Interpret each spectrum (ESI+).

{"title": 1, "precursor": 356.2284, "MZ": [87.0442,89.0598,99.0806,101.0598,101.0962,103.0754,107.0703,117.0546,117.0910,133.0859,145.1223,147.1015,151.0965,161.1173,163.1328,175.1329,187.1117,201.0910,205.1434,207.1591,215.1069,229.1227,233.1172,243.1015,261.1122,275.1277,289.1074,293.1386,303.1226,303.1587,307.1181,321.1333,321.1696,324.1448,339.1440,339.2373], "relInt": [64,999,75,134,90,638,105,166,284,232,104,488,250,130,138,80,67,66,98,867,78,66,66,84,107,142,65,159,139,85,70,316,81,65,224,234], "assignment": ["C4H7O2+","C4H9O2+","C6H11O+","C5H9O2+","C6H13O+","C5H11O2+","C4H11O3+","C5H9O3+","C6H13O2+","C6H13O3+","C8H17O2+","C7H15O3+","C6H15O4+","C8H17O3+","C8H19O3+","C9H19O3+","C13H15O+","","C10H21O4+","C10H23O4+","","","","","","","","","","","","","","","",""]}
Annotation: C15H34NO8+; most likely C15H30O8 as [M+NH4]+. No structure assigned. A better scan would help confirm this. Confidence 0.90. Eluted at 306 s.

{"title": 2, "precursor": 309.2274, "charge": "1+", "MZ": [81.0700,99.0804,115.0755,117.0910,119.0856,133.1012,135.1168,147.0801,157.1011,159.1163,161.0963,171.1165,175.0758,175.1120,175.1329,185.0964,187.1118,189.0908,193.1222,203.1066,204.1022,206.1175,217.0864,217.1221,231.1017,232.0965,245.1164,245.1530,249.1143,250.1073,263.1263,273.1474,277.1176,291.1243,291.1597,309.2229], "relInt": [78,111,118,999,90,452,245,72,116,87,129,74,74,98,209,92,76,117,150,153,89,186,81,130,146,81,130,76,72,291,141,75,110,174,96,121], "assignment": ["C6H9+","C6H11O+","C6H11O2+","C6H13O2+","C9H11+","C10H13+","C10H15+","C10H11O+","C12H13+","C12H15+","C11H13O+","","","","C9H19O3+","","","","C12H17O2+","","","","","","","","","","","","","","","","",""]}
Annotation: C15H33O6+; most likely C15H32O6 as [M+H]+. No structure assigned. Confidence 0.83. Eluted at 335 s.

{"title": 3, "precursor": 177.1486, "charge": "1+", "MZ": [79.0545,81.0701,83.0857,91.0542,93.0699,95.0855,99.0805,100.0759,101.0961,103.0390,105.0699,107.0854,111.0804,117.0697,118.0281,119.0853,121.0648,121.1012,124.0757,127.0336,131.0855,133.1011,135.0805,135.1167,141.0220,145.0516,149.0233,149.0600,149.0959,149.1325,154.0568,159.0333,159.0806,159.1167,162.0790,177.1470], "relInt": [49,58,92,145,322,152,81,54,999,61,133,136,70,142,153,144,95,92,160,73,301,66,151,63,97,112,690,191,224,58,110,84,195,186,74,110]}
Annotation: C9H21O3+; most likely C9H20O3 as [M+H]+. No structure assigned. Eluted at 339 s.

{"title": 4, "precursor": 326.2540, "charge": "1+", "MZ": [99.0805,101.0962,115.0754,117.0546,117.0910,163.1329,175.1329,193.1434,233.1748,309.1330,309.2272], "relInt": [46,48,67,47,999,35,288,63,46,39,366], "assignment": ["C6H11O+","C6H13O+","C6H11O2+","C5H9O3+","C6H13O2+","","C9H19O3+","C9H21O4+","C12H25O4+ (C3H11NO2 lost)","","C15H33O6+ (NH3 lost)"]}
Annotation: Tentatively PPG (5), CC(O)COC(C)COC(C)COC(C)COC(C)CO or a related isomer (C15H32O6, [M+NH4]+). Confidence 0.56. Eluted at 327 s.
Candidates for C15H32O6 [M+NH4]+, with the chance of each: 0.33 PPG (5), CC(O)COC(C)COC(C)COC(C)COC(C)CO | 0.22 OCCCOCCCOCCCOCCCOCCCO | 0.06 CC(O)COCC(C)OCC(C)OCC(C)OCC(C)O (in silico) | 0.04 CC(O)COC(C)COCC(C)OCC(C)OCC(C)O | 0.03 CC(O)COCC(C)OC(C)COCC(C)OC(C)CO | 0.32 other

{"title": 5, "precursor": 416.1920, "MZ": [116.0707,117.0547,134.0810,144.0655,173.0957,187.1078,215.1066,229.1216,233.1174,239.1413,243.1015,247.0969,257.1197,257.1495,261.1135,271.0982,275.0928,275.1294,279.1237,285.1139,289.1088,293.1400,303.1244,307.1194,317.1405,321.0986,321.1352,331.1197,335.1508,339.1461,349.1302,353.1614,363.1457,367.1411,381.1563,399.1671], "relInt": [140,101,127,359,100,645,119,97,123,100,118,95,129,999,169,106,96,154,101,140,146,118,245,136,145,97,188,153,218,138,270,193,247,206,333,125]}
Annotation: The ion is C19H30NO9+. Another ion of the same compound would help confirm this. Eluted at 344 s.

{"title": 6, "precursor": 383.2643, "charge": "1+", "MZ": [75.0443,97.0648,99.0804,113.0597,115.0753,117.0546,117.0908,133.0858,145.1013,173.0962,173.1173,187.1115,191.1278,199.1115,201.0910,213.0915,217.1214,227.1069,231.1014,241.1230,245.1174,259.0969,259.1317,273.1125,273.1446,287.0921,287.1279,301.1435,305.1028,305.1400,319.1180,319.1545,347.1492,365.1166,365.1628,366.1620], "relInt": [716,324,310,464,906,469,263,999,213,256,492,229,409,214,221,220,208,223,239,237,262,263,230,220,197,250,257,207,289,228,210,277,334,216,262,239], "assignment": ["C3H7O2+","C6H9O+","C6H11O+","C6H9O2+","C6H11O2+","C5H9O3+","C6H13O2+","C6H13O3+","C11H13+","C12H13O+","C9H17O3+","C13H15O+","C9H19O4+","C14H15O+","","","","","","","","","","","","","","","","","","","","","",""]}
Annotation: C18H39O8+; most likely C18H38O8 as [M+H]+. No structure assigned. Confidence 0.73. Eluted at 304 s.

{"title": 7, "precursor": 592.3904, "charge": "1+", "MZ": [87.0441,89.0598,103.0754,117.0546,131.0704,133.0859,147.1014,161.0810,175.0965,177.1122], "relInt": [178,999,36,316,44,643,49,37,32,165], "assignment": ["C4H7O2+","C4H9O2+","","C5H9O3+","C6H11O3+","C6H13O3+","C7H15O3+","","","C8H17O4+"]}
Annotation: Tentatively OCCOCCOCCOCCOCCOCCCCOCCOCCOCCOCCOCCOCCO or a related isomer (C26H54O13, [M+NH4]+). Likely class: Organooxygen compounds. Confidence 0.51. Eluted at 309 s.

{"title": 8, "precursor": 414.1762, "MZ": [87.0441,89.0598,99.0441,101.0598,115.0754,117.0546,131.0702,161.0809,229.1228,231.1016,245.1173,259.0974,259.1322,273.1121,273.1479,287.1275,291.1224,301.1068,301.1435,305.1382,315.1225,315.1591,319.1175,319.1544,333.1331,333.1699,337.1280,347.1124,347.1493,351.1435,361.1271,361.1652,365.1233,379.1380,379.1770,397.1446], "relInt": [525,115,999,86,114,986,200,88,82,81,77,97,80,148,75,106,108,148,96,85,89,96,178,79,155,112,103,135,82,203,135,139,142,379,167,181], "assignment": ["C4H7O2+","C4H9O2+","C5H7O2+","C5H9O2+","C6H11O2+","C5H9O3+","C6H11O3+","C7H13O4+","C15H17O2+","C14H15O3+","C15H17O3+","","C16H19O3+","C16H17O4+","C17H21O3+","C17H19O4+","C16H19O5+","C17H17O5+","C18H21O4+","C17H21O5+","C18H19O5+ (CH9NO4 lost)","","C17H19O6+ (C2H9NO3 lost)","C18H23O5+ (CH5NO4 lost)","C18H21O6+ (CH7NO3 lost)","","C17H21O7+ (C2H7NO2 lost)","C18H19O7+ (CH9NO2 lost)","","C18H23O7+ (CH5NO2 lost)","C19H21O7+ (2 H2O + NH3 lost)","","C18H21O8+ (CH7NO lost)","C19H23O8+ (H2O + NH3 lost)","",""]}
Annotation: C19H28NO9+; most likely C19H24O9 as [M+NH4]+. No structure assigned. Confidence 0.89. Eluted at 328 s.

{"title": 9, "precursor": 370.2439, "MZ": [85.0285,87.0441,89.0598,99.0441,101.0596,101.0961,103.0388,115.0754,115.1118,117.0546,131.0702,133.0859,151.0965,161.0809,163.1327,173.1538,191.1641,207.1590,215.1072,229.1222,243.1018,243.1374,261.1121,271.1329,275.1274,289.1073,289.1434,307.1177,307.1539,317.1383,335.1122,335.1492,338.1240,353.1224,353.1603,370.2419], "relInt": [180,563,248,999,150,76,73,192,385,697,150,137,85,90,99,96,879,388,70,90,67,67,67,101,116,106,165,111,147,173,171,319,99,131,246,136], "assignment": ["C4H5O2+","C4H7O2+","C4H9O2+","C5H7O2+","C5H9O2+","C6H13O+","C4H7O3+","C6H11O2+","C7H15O+","C5H9O3+","C6H11O3+","C6H13O3+","C6H15O4+","C7H13O4+","C8H19O3+","C10H21O2+","C10H23O3+","C10H23O4+","","","","","","","","","","","","","","","","","","C16H36NO8+ precursor"]}
Annotation: Ion formula probably C16H36NO8+. Confidence 0.54. Eluted at 315 s.

{"title": 10, "precursor": 400.2909, "charge": "1+", "MZ": [75.0443,87.0441,89.0597,91.0390,97.0648,99.0805,101.0597,103.0753,113.0597,115.0754,117.0546,117.0909,131.0703,133.0859,161.0810,173.1173,191.1276,249.1695,259.0962,259.1547,273.1126,287.0917,287.1278,301.1439,305.1024,319.1177,319.1546,329.1389,337.1283,347.1497,351.1074,365.1224,365.1605,383.1249,383.1707,383.2643], "relInt": [430,66,199,58,157,196,71,63,238,489,999,184,349,727,121,354,444,134,64,92,59,61,64,62,81,84,91,57,112,110,61,143,148,74,71,349], "assignment": ["C3H7O2+","C4H7O2+","C4H9O2+","C3H7O3+","C6H9O+","C6H11O+","C5H9O2+","C5H11O2+","C6H9O2+","C6H11O2+","C5H9O3+","C6H13O2+","C6H11O3+","C6H13O3+","C7H13O4+","C9H17O3+","C9H19O4+","","","","","","","","","","","","","","","","","","","C18H39O8+ (NH3 lost)"]}
Annotation: Tentatively CC(O)COC(C)COCC(COCC(C)OC(C)CO)OCC(C)O or a related isomer (C18H38O8, [M+NH4]+). Confidence 0.50. Eluted at 305 s.

{"title": 11, "precursor": 326.2177, "charge": "1+", "MZ": [85.0761,87.0442,89.0598,101.0598,101.0962,103.0754,107.0703,111.0441,115.0753,117.0547,117.0910,131.0703,138.1275,142.0863,145.0859,159.1381,163.1330,175.0966,175.1332,177.1486,184.1334,203.1067,217.1223,231.1015,245.1176,258.1702,263.1284,273.1125,276.1245,291.1229,291.1586,294.1342,308.1518,309.1334,309.1913,309.2279], "relInt": [139,398,267,85,506,82,235,71,97,516,261,999,79,181,74,96,649,117,70,861,85,65,71,76,94,103,141,65,65,212,70,130,121,246,67,79], "assignment": ["","C4H7O2+","C4H9O2+","C5H9O2+","C6H13O+","C5H11O2+","C4H11O3+","C6H7O2+","C6H11O2+","C5H9O3+","C6H13O2+","C6H11O3+","C9H16N+","C7H12NO2+","C7H13O3+","C9H19O2+","C8H19O3+","C8H15O4+","C9H19O3+","C9H21O3+","","","","","","C13H24NO4+ (CH8O3 lost)","","","","","","","","","C14H29O7+ (NH3 lost)",""]}
Annotation: Ion formula probably C14H32NO7+. Confidence 0.78. Eluted at 319 s.

{"title": 12, "precursor": 400.2908, "charge": "1+", "MZ": [75.0443,81.0700,87.0441,89.0598,97.0648,99.0805,101.0598,103.0754,113.0597,115.0754,117.0546,117.0910,133.0859,143.1068,147.1015,161.1173,173.1174,191.1275,205.1438,249.1696,259.1331,287.1281,301.1446,305.1029,305.1396,319.1186,319.1551,333.1350,337.1290,337.1661,347.1506,365.1228,365.1613,383.1340,383.1718,383.2649], "relInt": [351,64,88,999,117,217,122,536,135,353,367,286,773,115,423,113,280,310,100,137,79,85,86,79,66,70,99,67,93,70,112,122,218,69,90,397], "assignment": ["C3H7O2+","C6H9+","C4H7O2+","C4H9O2+","C6H9O+","C6H11O+","C5H9O2+","C5H11O2+","C6H9O2+","C6H11O2+","C5H9O3+","C6H13O2+","C6H13O3+","C8H15O2+","C7H15O3+","C8H17O3+","C9H17O3+","C9H19O4+","C10H21O4+","","","","","","","","","","","","","","","","","C18H39O8+ (NH3 lost)"]}
Annotation: C18H42NO8+; most likely C18H38O8 as [M+NH4]+. No structure assigned. A better scan would help confirm this. Confidence 0.92. Eluted at 318 s.

{"title": 13, "precursor": 370.2439, "charge": "1+", "MZ": [75.0443,83.0857,85.0285,87.0441,89.0598,101.0600,101.0962,107.0703,111.0441,115.1118,129.0545,133.0859,145.1223,151.0965,163.1328,191.1642,207.1591,215.1069,216.1751,229.1225,257.1175,271.1328,275.1276,289.1075,289.1435,292.1196,303.1228,307.1176,307.1540,317.1382,321.0971,335.1122,335.1494,338.1252,353.1221,353.1603], "relInt": [201,35,135,34,520,45,113,53,36,90,52,260,132,304,88,181,999,34,38,42,41,46,51,36,88,40,39,52,75,100,38,92,152,41,56,108], "assignment": ["C3H7O2+","","C4H5O2+","","C4H9O2+","C5H9O2+","C6H13O+","C4H11O3+","","C7H15O+","C6H9O3+","C6H13O3+","C8H17O2+","C6H15O4+","C8H19O3+","C10H23O3+","C10H23O4+","","","","","","","","","","","","","","","","","","",""]}
Annotation: Ion formula probably C16H36NO8+. Confidence 0.56. Eluted at 322 s.

{"title": 14, "precursor": 340.2336, "charge": "1+", "MZ": [85.0285,87.0442,89.0598,101.0598,101.0962,107.0703,111.0077,111.0441,115.0390,115.1118,117.0547,117.0911,131.0703,143.0340,163.1329,173.1537,177.1485,191.1642,259.1331,277.1438,305.1383,323.1484], "relInt": [148,49,72,64,53,58,67,42,37,449,36,58,86,108,165,95,36,999,38,37,70,83], "assignment": ["C4H5O2+","C4H7O2+","C4H9O2+","C5H9O2+","C6H13O+","C4H11O3+","C5H3O3+","C6H7O2+","","C7H15O+","","C6H13O2+","C6H11O3+","C6H7O4+","C8H19O3+","C10H21O2+","","C10H23O3+","","","",""]}
Annotation: Ion formula probably C15H34NO7+. Another ion of the same compound would help confirm this. Confidence 0.82. Eluted at 361 s.

{"title": 15, "precursor": 428.1919, "charge": "1+", "MZ": [87.0442,89.0599,101.0598,129.0912,133.0859,141.0909,215.1076,227.1070,229.1230,259.0977,259.1319,269.1175,273.1123,273.1484,287.1280,291.1229,301.1072,301.1440,305.1388,315.1227,315.1592,319.1176,319.1542,329.1382,333.1336,343.1172,347.1490,351.1440,361.1281,365.1599,375.1414,375.1849,379.1384,393.1518,393.1930,411.1655], "relInt": [338,756,530,479,403,389,305,342,286,270,310,308,590,275,574,296,366,268,340,708,351,363,275,302,810,287,639,381,634,536,513,406,650,999,296,519], "assignment": ["C4H7O2+","C4H9O2+","C5H9O2+","C7H13O2+","C6H13O3+","C8H13O2+","C14H15O2+","C15H15O2+","C15H17O2+","","","C17H17O3+","","C17H21O3+","C17H19O4+","C16H19O5+","C17H17O5+","C18H21O4+","C17H21O5+","C18H19O5+","C19H23O4+","C17H19O6+","C18H23O5+","C19H21O5+ (CH9NO4 lost)","C18H21O6+ (C2H9NO3 lost)","C19H19O6+ (CH11NO3 lost)","C19H23O6+ (CH7NO3 lost)","C18H23O7+ (C2H7NO2 lost)","C19H21O7+ (CH9NO2 lost)","C19H25O7+ (CH5NO2 lost)","","","C19H23O8+ (CH7NO lost)","","","C20H27O9+ (NH3 lost)"]}
Annotation: C20H30NO9+; most likely C20H26O9 as [M+NH4]+. No structure assigned. Confidence 0.94. Eluted at 367 s.

{"title": 16, "precursor": 444.1871, "charge": "1+", "MZ": [87.0442,89.0598,101.0597,113.0597,131.0702,133.0859,177.1122,303.1227,331.1171,349.1282,363.1435,377.1224,391.1350,395.2272,409.1459], "relInt": [126,583,999,171,33,448,112,31,39,33,31,32,42,102,53], "assignment": ["C4H7O2+","C4H9O2+","C5H9O2+","C6H9O2+","","C6H13O3+","C8H17O4+","","","","","","","",""]}
Annotation: C20H30NO10+; most likely C20H26O10 as [M+NH4]+. No structure assigned. A better scan would help confirm this. Confidence 0.93. Eluted at 310 s.

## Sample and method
Source given for the study: environmental samples
Mass spectrometer: Q Exactive
Preparation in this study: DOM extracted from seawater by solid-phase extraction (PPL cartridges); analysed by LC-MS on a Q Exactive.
Run details: material: coral reef seawater dissolved organic matter; setting: coral reef; method: Q Exactive LC-MS; extract: solid-phase extraction (PPL)
Project: DOM - Curacao Coral Reef
Repository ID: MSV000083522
